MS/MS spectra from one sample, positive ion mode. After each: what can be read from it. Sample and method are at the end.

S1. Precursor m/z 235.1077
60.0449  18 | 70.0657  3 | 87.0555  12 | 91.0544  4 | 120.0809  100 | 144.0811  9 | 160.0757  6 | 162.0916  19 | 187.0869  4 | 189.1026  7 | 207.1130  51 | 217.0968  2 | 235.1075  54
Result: Tentatively CYCLO(-PHE-SER), O=C1NC(Cc2ccccc2)C(=O)NC1CO or a related isomer (C12H14N2O3, [M+H]+). Estimated probability 0.63. RT = 216 s.
Structure candidates, most likely first: CYCLO(-PHE-SER), O=C1NC(Cc2ccccc2)C(=O)NC1CO as [M+H]+: 0.63; Ser-phe, NC(CO)C(=O)NC(Cc1ccccc1)C(=O)O as [M+H-H2O]+: 0.06; none of these: 0.31
Peak assignments: m/z 235.1075 C12H15N2O3+ (precursor); m/z 207.1130 C11H15N2O2+; m/z 189.1026 C11H13N2O+; m/z 162.0916 C10H12NO+; m/z 160.0757 C10H10NO+; m/z 144.0811 C10H10N+; m/z 120.0809 C8H10N+; m/z 91.0544 C7H7+; m/z 87.0555 C3H7N2O+; m/z 60.0449 C2H6NO+

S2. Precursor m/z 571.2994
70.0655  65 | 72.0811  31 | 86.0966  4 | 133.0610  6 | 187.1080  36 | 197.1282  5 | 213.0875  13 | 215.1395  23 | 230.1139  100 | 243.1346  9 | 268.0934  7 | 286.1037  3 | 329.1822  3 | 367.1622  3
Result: Small ions: 72.0811 C4H10N+, 70.0655 C4H8N+. Often a marker: 70.0655 (proline immonium); isomers are possible. Formula: undetermined. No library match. RT = 217 s

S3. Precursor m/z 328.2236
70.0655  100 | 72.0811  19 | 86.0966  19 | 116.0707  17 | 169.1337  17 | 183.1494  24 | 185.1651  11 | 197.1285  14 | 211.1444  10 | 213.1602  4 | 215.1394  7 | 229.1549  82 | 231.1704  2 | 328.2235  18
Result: Tentatively Diprotin B, CC(C)CC(NC(=O)C1CCCN1C(=O)C(N)C(C)C)C(=O)O or a related isomer (C16H29N3O4, [M+H]+). Likely class: Carboxylic acids and derivatives. Estimated probability 0.52. RT = 219 s.
Structure candidates for C16H29N3O4 [M+H]+, most likely first: Diprotin B, CC(C)CC(NC(=O)C1CCCN1C(=O)C(N)C(C)C)C(=O)O: 0.30; CCC(C)C(NC(=O)C1CCCN1C(=O)C(N)C(C)C)C(=O)O: 0.11; none of these: 0.59
Peak assignments: m/z 328.2235 C16H30N3O4+ (precursor); m/z 229.1549 C11H21N2O3+; m/z 215.1394 C10H19N2O3+; m/z 211.1444 C11H19N2O2+; m/z 197.1285 C10H17N2O2+; m/z 185.1651 C10H21N2O+; m/z 183.1494 C10H19N2O+; m/z 169.1337 C9H17N2O+; m/z 116.0707 C5H10NO2+; m/z 86.0966 C5H12N+; m/z 72.0811 C4H10N+; m/z 70.0655 C4H8N+

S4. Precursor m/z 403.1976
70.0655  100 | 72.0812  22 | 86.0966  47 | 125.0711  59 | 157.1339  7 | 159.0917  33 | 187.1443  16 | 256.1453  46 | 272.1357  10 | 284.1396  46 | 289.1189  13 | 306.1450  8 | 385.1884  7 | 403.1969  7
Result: Likely CC(O)C(NC(=O)C(Cc1c[nH]c2ccccc12)NC(=O)C1CCCN1)C(=O)O or a close isomer (C20H26N4O5, [M+H]+). Likely class: Carboxylic acids and derivatives. Estimated probability 0.75. RT = 220 s.
Structure candidates for C20H26N4O5 [M+H]+, most likely first: CC(O)C(NC(=O)C(Cc1c[nH]c2ccccc12)NC(=O)C1CCCN1)C(=O)O: 0.75; none of these: 0.25
Peak assignments: m/z 403.1969 C20H27N4O5+ (precursor); m/z 385.1884 C20H25N4O4+; m/z 306.1450 C15H20N3O4+; m/z 289.1189 C15H17N2O4+; m/z 284.1396 C16H18N3O2+; m/z 256.1453 C15H18N3O+; m/z 187.1443 C9H19N2O2+; m/z 159.0917 C10H11N2+; m/z 157.1339 C8H17N2O+; m/z 125.0711 C6H9N2O+; m/z 86.0966 C5H12N+; m/z 72.0812 C4H10N+; m/z 70.0655 C4H8N+

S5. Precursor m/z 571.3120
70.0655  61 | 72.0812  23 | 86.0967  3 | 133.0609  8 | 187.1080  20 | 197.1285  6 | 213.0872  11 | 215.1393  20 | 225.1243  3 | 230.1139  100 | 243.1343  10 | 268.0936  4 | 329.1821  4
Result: Small ions: 72.0812 C4H10N+, 70.0655 C4H8N+. Often a marker: 70.0655 (proline immonium); isomers are possible. Formula: undetermined. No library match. RT = 221 s

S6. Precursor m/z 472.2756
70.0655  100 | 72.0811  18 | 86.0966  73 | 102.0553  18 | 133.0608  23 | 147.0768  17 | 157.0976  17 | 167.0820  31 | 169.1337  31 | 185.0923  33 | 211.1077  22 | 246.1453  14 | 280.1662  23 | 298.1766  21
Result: Ion C21H38N5O7+, likely [M+H]+ of C21H37N5O7; structure open. This scan alone may not settle the call. Estimated probability 0.87. RT = 222 s.
Peak assignments: m/z 298.1766 C14H24N3O4+; m/z 280.1662 C14H22N3O3+; m/z 246.1453 C10H20N3O4+; m/z 211.1077 C10H15N2O3+; m/z 185.0923 C8H13N2O3+; m/z 169.1337 C9H17N2O+; m/z 167.0820 C8H11N2O2+; m/z 157.0976 C7H13N2O2+; m/z 147.0768 C5H11N2O3+; m/z 133.0608 C4H9N2O3+; m/z 102.0553 C4H8NO2+; m/z 86.0966 C5H12N+; m/z 72.0811 C4H10N+; m/z 70.0655 C4H8N+

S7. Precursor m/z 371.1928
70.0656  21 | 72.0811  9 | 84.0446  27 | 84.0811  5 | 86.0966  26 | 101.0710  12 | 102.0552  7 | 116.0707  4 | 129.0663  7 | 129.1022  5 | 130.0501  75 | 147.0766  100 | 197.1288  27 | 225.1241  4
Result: Ion C16H27N4O6+, likely [M+H]+ of C16H26N4O6; structure open. Likely class: Carboxylic acids and derivatives. Estimated probability 0.81. RT = 224 s.
Structure candidates for C16H26N4O6 [M+H]+, most likely first: CC(C)CC(NC(=O)C1CCC(=O)N1)C(=O)NC(CCC(N)=O)C(=O)O (in silico): 0.07; CCC(C)C(NC(=O)C1CCC(=O)N1)C(=O)NC(CCC(N)=O)C(=O)O (in silico): 0.05; none of these: 0.88
Peak assignments: m/z 197.1288 C10H17N2O2+; m/z 147.0766 C5H11N2O3+; m/z 130.0501 C5H8NO3+; m/z 129.1022 C6H13N2O+; m/z 129.0663 C5H9N2O2+; m/z 116.0707 C5H10NO2+; m/z 102.0552 C4H8NO2+; m/z 101.0710 C4H9N2O+; m/z 86.0966 C5H12N+; m/z 84.0811 C5H10N+; m/z 84.0446 C4H6NO+; m/z 72.0811 C4H10N+; m/z 70.0656 C4H8N+

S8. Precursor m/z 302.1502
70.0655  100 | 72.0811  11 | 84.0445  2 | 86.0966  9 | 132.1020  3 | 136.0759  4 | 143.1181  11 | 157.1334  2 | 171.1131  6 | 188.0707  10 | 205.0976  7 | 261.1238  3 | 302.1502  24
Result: Likely prolyltryptophan, O=C(O)C(Cc1c[nH]c2ccccc12)NC(=O)C1CCCN1 or a close isomer (C16H19N3O3, [M+H]+). Likely class: Carboxylic acids and derivatives. Estimated probability 0.71. RT = 227 s.
Structure candidates for C16H19N3O3 [M+H]+, most likely first: prolyltryptophan, O=C(O)C(Cc1c[nH]c2ccccc12)NC(=O)C1CCCN1: 0.71; none of these: 0.29
Peak assignments: m/z 302.1502 C16H20N3O3+ (precursor); m/z 205.0976 C11H13N2O2+; m/z 188.0707 C11H10NO2+; m/z 171.1131 C8H15N2O2+; m/z 143.1181 C7H15N2O+; m/z 86.0966 C5H12N+; m/z 72.0811 C4H10N+; m/z 70.0655 C4H8N+

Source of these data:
Source given for the study: 818|Bacteroides thetaiotaomicron
Mass spectrometer: Q Exactive
Study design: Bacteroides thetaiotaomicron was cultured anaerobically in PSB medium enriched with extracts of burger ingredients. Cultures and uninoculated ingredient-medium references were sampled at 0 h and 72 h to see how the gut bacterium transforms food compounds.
Medium: PSB
Extract: C18 SPE, methanol-water (1:1)
Treatment: Tomato extract
Method: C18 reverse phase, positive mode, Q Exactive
Time: 72 h
Data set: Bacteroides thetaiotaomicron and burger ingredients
